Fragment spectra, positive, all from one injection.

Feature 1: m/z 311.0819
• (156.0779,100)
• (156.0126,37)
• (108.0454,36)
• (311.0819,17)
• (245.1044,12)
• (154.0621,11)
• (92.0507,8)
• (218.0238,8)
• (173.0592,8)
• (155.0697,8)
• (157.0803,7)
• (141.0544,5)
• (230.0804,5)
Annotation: [M+H]+ of C12H14N4O4S, probably Sulfadimethoxine, COc1cc(NS(=O)(=O)c2ccc(N)cc2)nc(OC)n1. tR 261 s.
Structure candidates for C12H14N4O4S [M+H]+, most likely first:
- Sulfadimethoxine, COc1cc(NS(=O)(=O)c2ccc(N)cc2)nc(OC)n1: 79%
- sulphamoprine, COc1cc(OC)nc(NS(=O)(=O)c2ccc(N)cc2)n1: 9%
- Sulfadoxine, COc1ncnc(NS(=O)(=O)c2ccc(N)cc2)c1OC: 5%
- other: 7%
Peak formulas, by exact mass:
- 311.0819 = C12H15N4O4S+ precursor
- 245.1044 = C12H13N4O2+ loss of H2O2S
- 218.0238 = C6H8N3O4S+ (piece *S(=O)(=O)Nc1cc(OC)nc(OC)n1)
- 156.0779 = C6H10N3O2+ (piece *Nc1cc(OC)nc(OC)n1)
- 156.0126 = C6H6NO2S+ (piece *S(=O)(=O)c1ccc(N)cc1)
- 154.0621 = C6H8N3O2+ (piece *Nc1cc(OC)nc(OC)n1)
- 108.0454 = C6H6NO+
- 92.0507 = C6H6N+ (piece *c1ccc(N)cc1)

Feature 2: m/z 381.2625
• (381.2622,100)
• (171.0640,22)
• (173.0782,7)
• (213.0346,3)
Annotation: Ion formula probably C20H38NaO5+. tR 381 s.
Peak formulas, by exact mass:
- 381.2622 = C20H38NaO5+ precursor
- 171.0640 = C6H12NaO4+

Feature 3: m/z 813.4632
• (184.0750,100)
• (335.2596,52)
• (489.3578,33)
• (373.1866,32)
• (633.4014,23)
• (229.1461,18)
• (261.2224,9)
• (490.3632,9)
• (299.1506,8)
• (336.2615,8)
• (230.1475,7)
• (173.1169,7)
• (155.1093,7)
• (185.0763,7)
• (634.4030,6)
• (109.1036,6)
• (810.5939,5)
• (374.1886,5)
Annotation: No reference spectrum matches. No formula scored well. Precursor loses C6H12O6 to 633.4014, C12H20O10 to 489.3578. tR 437 s.

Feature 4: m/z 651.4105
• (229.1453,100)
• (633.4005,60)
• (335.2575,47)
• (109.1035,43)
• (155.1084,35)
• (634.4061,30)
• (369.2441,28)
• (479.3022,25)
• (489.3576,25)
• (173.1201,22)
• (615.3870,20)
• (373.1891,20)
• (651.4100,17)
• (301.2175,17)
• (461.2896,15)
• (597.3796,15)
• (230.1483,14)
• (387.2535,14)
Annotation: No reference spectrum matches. Ranked ion formulas (unconfirmed): C34H60NaO10+ (score 0.66, explains 82%). Top candidate: [M+Na]+ of C34H60O10. If C34H60NaO10+: fragment formulas: 633.4005 C34H58NaO9+, 461.2896 C25H42NaO6+, 387.2535 C22H36NaO4+, 373.1891 C18H29O8+, 369.2441 C22H34NaO3+, 335.2575 C19H36NaO3+, 229.1453 C12H21O4+, 155.1084 C9H15O2+. Precursor loses H2O to 633.4005, 3 H2O to 597.3796, C6H10O5 to 489.3576. tR 477 s.

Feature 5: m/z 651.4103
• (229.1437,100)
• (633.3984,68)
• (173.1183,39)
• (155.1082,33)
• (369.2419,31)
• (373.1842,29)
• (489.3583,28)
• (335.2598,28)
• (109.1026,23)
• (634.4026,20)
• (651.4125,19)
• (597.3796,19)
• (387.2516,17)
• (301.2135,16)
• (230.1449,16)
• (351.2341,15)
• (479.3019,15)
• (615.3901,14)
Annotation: Ion formula probably C36H59O10+. tR 479 s.
Peak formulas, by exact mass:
- 651.4125 = C36H59O10+ precursor
- 615.3901 = C36H55O8+ loss of 2 H2O
- 597.3796 = C36H53O7+ loss of 3 H2O
- 489.3583 = C30H49O5+
- 479.3019 = C27H43O7+
- 351.2341 = C24H31O2+
- 335.2598 = C21H35O3+
- 229.1437 = C12H21O4+
- 173.1183 = C9H17O3+
- 155.1082 = C9H15O2+
- 109.1026 = C8H13+

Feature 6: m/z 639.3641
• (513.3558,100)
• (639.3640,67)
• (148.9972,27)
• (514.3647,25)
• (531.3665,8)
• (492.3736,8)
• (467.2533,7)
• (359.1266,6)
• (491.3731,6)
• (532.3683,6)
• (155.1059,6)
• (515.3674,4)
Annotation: Ion formula probably C32H57NaO9P+. tR 528 s.
Peak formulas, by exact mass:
- 639.3640 = C32H57NaO9P+ precursor
- 531.3665 = C30H52NaO6+
- 467.2533 = C23H41NaO6P+
- 155.1059 = C7H16NaO2+

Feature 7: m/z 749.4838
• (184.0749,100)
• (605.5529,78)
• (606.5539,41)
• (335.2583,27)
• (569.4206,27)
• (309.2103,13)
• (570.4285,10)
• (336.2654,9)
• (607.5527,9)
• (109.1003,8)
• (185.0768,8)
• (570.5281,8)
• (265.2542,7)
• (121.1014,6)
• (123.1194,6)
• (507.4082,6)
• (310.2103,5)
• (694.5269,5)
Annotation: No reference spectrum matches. No formula scored well. Precursor loses C6H12O6 to 569.4206. Small ions: 121.1014 C9H13+. tR 534 s.

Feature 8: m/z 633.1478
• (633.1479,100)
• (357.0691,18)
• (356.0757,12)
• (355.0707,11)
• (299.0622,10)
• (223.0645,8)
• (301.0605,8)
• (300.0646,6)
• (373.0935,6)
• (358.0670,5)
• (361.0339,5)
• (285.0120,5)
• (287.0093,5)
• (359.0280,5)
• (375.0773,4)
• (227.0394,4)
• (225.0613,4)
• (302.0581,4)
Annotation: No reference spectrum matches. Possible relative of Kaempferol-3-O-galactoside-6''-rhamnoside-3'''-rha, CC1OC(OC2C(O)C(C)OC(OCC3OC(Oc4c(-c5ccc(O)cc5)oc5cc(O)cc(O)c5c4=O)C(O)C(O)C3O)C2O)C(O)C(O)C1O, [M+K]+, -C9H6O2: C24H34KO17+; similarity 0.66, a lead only. No formula scored well. tR 571 s.

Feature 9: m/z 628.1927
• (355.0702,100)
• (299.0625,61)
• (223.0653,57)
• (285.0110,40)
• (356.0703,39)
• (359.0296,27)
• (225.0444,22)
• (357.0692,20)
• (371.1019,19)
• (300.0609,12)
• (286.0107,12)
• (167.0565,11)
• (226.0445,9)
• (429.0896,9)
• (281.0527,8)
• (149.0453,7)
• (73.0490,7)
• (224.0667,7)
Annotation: Reads as siloxane background ion. tR 572 s.

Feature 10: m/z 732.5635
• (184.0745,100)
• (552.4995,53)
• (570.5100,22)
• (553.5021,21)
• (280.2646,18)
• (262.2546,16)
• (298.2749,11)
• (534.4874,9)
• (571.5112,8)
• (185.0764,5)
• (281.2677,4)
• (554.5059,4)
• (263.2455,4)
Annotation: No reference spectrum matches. No formula scored well. Precursor loses C6H10O5 to 570.5100, C6H12O6 to 552.4995. tR 577 s.

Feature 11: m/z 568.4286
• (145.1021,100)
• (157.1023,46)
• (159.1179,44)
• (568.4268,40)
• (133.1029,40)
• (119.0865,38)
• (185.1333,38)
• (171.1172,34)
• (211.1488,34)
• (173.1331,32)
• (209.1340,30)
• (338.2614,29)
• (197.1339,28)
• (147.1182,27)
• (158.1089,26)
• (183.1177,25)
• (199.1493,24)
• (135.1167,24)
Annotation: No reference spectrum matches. No formula scored well. Small ions: 173.1331 C13H17+, 159.1179 C12H15+, 157.1023 C12H13+, 147.1182 C11H15+, 145.1021 C11H13+, 133.1029 C10H13+, 119.0865 C9H11+. tR 579 s.

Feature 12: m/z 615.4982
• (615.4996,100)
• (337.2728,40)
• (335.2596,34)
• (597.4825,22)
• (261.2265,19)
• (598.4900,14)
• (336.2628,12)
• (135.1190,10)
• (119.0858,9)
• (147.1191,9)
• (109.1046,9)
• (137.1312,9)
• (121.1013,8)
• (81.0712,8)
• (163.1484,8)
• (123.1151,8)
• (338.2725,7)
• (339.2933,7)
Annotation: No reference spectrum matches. No formula scored well. Small ions: 121.1013 C9H13+, 119.0858 C9H11+, 81.0712 C6H9+. tR 593 s.

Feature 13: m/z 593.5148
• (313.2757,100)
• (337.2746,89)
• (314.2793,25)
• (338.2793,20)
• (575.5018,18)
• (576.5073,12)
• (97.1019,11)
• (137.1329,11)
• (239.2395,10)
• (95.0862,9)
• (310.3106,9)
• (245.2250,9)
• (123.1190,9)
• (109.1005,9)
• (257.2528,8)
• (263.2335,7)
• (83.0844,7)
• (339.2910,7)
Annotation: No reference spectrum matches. Ranked ion formulas (unconfirmed): C35H70NaO5+ (score 0.08, explains 64%). Small ions: 137.1329 C10H17+, 97.1019 C7H13+, 95.0862 C7H11+. tR 637 s.

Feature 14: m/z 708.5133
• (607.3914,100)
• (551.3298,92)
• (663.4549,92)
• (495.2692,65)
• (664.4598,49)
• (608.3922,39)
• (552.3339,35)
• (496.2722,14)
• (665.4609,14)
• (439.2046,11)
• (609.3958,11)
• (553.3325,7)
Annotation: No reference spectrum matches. Ranked ion formulas (unconfirmed): C37H76NO7P2+ (score 0.13, explains 98%). Precursor loses C2H7N to 663.4549. tR 704 s.

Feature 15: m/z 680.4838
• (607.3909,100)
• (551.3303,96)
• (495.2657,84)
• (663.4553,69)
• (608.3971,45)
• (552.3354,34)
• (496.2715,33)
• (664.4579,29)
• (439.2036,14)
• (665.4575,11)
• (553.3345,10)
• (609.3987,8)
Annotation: Ion formula probably C42H67NO4P+. tR 705 s.

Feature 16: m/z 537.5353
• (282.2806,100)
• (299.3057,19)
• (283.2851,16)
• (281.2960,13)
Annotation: Tentatively N-[2-(hexadecanoylamino)ethyl]hexadecanamide, CCCCCCCCCCCCCCCC(=O)NCCNC(=O)CCCCCCCCCCCCCCC or a related isomer (C34H68N2O2, [M+H]+). tR 715 s.
Structure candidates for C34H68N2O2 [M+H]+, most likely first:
- N-[2-(hexadecanoylamino)ethyl]hexadecanamide, CCCCCCCCCCCCCCCC(=O)NCCNC(=O)CCCCCCCCCCCCCCC: 68%
- other: 32%
Peak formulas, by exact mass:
- 282.2806 = C18H36NO+
- 281.2960 = C18H37N2+

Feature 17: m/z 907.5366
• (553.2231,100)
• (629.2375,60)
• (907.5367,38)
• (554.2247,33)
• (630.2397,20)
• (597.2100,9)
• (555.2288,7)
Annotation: Ion formula probably C55H72N4NaO6+. tR 772 s.
Structure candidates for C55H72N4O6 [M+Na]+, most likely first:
- Pheophytin-b, C=Cc1c(C)c2cc3nc(c4c5[nH]c(cc6nc(cc1[nH]2)C(C=O)=C6CC)c(C)c5C(=O)C4C(=O)OC)C(CCC(=O)OCC=C(C)CCCC(C)CCCC(C)CCCC(C)C)C3C: 12%
- other: 88%
Peak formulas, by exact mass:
- 907.5367 = C55H72N4NaO6+ precursor
- 629.2375 = C35H34N4NaO6+
- 553.2231 = C33H30N4NaO3+

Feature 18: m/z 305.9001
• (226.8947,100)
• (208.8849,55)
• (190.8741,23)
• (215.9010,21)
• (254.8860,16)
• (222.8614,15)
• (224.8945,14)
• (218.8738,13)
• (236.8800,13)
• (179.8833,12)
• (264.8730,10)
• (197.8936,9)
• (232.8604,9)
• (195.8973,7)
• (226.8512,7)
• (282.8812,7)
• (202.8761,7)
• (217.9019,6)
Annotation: Reads as inorganic or metal-containing ion. tR 796 s.

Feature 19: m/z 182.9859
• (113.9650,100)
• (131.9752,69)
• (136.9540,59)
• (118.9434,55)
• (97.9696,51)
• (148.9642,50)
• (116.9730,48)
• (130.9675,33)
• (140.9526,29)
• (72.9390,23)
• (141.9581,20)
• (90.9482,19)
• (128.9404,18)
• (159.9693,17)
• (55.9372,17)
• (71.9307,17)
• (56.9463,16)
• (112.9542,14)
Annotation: Reads as inorganic or metal-containing ion. tR 801 s.

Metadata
Source given for the study: food metagenome
MS platform: maXis
Preparation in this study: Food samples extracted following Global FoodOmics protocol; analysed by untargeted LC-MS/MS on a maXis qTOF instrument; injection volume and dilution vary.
Material: red leaf lettuce
Study: GFOP - subsets - Qemistree
MassIVE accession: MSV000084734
